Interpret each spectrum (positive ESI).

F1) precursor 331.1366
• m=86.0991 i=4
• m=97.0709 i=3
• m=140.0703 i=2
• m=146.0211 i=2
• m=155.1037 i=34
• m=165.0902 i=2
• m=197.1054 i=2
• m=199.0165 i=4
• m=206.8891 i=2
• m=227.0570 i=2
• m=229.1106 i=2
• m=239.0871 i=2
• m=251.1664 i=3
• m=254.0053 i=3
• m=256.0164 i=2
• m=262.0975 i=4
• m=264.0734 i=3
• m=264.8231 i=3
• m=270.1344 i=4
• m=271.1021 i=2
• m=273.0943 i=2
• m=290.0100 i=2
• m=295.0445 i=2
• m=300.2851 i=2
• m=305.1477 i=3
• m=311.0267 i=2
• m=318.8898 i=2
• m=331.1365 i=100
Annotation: Neutral losses: C6H8O6 to 155.1037. Low-mass fragments fit 140.0703 C7H10NO2+. No formula scored well. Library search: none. Elutes at 2.2 min.

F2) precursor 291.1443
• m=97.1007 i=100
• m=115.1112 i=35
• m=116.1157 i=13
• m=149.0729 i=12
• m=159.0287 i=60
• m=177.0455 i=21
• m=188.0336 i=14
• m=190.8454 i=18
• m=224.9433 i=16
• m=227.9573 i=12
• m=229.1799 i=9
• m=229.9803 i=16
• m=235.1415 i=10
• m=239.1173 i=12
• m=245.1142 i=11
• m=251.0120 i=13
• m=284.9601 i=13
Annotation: Neutral losses: C6H8O6 to 115.1112. Low-mass fragments fit 159.0287 C6H7O5+, 97.1007 C7H13+. No formula scored well. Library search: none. Elutes at 2.2 min.

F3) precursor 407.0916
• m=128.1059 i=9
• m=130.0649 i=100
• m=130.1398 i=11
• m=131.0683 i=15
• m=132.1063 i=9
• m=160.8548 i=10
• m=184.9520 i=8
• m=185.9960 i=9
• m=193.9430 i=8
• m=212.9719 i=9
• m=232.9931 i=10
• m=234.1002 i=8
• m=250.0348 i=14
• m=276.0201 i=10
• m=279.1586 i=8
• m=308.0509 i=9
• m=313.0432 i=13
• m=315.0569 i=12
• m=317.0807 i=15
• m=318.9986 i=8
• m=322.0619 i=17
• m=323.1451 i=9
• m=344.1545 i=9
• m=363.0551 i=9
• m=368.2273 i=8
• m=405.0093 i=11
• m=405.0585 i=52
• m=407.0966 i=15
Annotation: Low-mass fragments fit 130.0649 C9H8N+. Often a marker: 130.0649 (indole methylene); isomers are possible. No formula scored well. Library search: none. Elutes at 2.8 min.

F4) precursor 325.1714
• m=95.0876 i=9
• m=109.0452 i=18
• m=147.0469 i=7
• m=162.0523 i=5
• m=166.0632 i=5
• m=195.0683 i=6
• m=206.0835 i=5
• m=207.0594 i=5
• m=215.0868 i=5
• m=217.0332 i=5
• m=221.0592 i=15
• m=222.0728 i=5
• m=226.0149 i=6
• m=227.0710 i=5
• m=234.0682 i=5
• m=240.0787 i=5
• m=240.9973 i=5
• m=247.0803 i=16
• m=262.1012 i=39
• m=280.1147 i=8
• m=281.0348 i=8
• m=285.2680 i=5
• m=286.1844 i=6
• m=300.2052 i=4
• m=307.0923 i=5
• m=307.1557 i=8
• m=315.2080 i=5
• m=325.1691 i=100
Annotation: [M+H]+ of C20H21FN2O; best candidate, uncertain: Citalopram, CN(C)CCCC1(c2ccc(F)cc2)OCc2cc(C#N)ccc21. Elutes at 3.8 min.

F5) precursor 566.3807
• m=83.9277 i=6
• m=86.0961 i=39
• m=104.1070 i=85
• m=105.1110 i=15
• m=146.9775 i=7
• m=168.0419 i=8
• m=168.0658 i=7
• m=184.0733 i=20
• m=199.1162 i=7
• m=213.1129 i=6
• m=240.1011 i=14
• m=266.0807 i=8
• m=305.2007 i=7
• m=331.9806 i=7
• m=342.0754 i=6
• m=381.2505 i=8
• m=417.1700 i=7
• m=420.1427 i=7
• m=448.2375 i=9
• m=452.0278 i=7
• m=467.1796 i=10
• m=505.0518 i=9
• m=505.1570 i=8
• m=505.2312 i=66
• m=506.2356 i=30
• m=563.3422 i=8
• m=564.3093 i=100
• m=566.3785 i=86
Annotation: Ion formula probably C28H57NO8P+. Elutes at 6.6 min.

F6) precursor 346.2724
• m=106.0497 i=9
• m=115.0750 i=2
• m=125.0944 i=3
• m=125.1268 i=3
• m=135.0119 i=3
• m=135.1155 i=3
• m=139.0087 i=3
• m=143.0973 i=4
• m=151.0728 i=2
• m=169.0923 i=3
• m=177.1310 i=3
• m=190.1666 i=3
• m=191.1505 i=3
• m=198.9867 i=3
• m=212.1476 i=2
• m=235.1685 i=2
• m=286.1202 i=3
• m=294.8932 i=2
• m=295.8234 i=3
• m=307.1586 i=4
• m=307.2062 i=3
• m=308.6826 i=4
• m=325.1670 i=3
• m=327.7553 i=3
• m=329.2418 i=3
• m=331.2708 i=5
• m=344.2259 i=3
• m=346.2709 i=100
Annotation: Ion formula probably C20H37NNaO2+. Another ion of the same compound would help confirm this. Elutes at 8.3 min.

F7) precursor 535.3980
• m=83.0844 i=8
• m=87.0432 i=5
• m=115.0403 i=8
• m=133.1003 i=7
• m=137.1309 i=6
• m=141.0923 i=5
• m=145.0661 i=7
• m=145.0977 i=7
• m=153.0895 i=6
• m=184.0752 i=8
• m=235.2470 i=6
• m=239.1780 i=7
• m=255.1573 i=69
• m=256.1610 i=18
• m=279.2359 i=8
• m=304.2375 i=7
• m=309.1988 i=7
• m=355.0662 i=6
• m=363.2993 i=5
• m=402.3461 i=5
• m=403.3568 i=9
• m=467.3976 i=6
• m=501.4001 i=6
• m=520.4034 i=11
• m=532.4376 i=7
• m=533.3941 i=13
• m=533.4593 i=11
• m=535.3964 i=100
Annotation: Ion formula probably C30H56NaO6+. This scan alone may not settle the call. Elutes at 10.5 min.

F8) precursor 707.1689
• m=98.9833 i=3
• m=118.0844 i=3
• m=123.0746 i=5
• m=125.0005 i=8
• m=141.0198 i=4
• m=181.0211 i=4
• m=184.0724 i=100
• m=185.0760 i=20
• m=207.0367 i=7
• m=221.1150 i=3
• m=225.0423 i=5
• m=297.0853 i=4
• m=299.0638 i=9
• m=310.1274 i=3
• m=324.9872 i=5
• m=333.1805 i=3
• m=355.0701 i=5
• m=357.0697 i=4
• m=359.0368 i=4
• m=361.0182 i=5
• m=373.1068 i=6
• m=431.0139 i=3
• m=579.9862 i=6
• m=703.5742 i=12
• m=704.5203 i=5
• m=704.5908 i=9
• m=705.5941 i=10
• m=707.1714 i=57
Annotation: No formula scored well. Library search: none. Elutes at 12.0 min.

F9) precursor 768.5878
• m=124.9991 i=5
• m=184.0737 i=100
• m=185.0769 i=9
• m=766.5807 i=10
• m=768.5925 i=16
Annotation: Probably PC O-36:4, C44H82NO7P, as [M+H]+. This scan alone may not settle the call. Estimated probability 0.82. Elutes at 12.3 min.
Peak assignments: m/z 768.5925 C44H83NO7P+ (precursor); m/z 184.0737 C5H15NO4P+; m/z 124.9991 C2H6O4P+

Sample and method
Organism: Homo sapiens
Instrument: maXis 4G
Preparation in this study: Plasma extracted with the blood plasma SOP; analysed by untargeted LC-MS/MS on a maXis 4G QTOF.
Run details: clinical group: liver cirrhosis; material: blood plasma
Project: Nobel twin study blood plasma
Accession: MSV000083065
